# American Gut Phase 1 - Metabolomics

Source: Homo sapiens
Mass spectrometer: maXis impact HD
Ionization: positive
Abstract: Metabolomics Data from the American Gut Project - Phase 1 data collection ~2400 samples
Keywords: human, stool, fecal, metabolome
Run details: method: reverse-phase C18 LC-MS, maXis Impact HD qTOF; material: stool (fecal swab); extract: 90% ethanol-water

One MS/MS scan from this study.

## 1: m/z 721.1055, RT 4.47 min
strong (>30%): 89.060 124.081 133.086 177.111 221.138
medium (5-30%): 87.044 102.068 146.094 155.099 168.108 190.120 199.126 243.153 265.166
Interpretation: Fragments with one fitting formula: 89.060 C4H9O2+, 87.044 C4H7O2+. Commonly read as 89.060 (polyethylene glycol unit), though other structures fit.
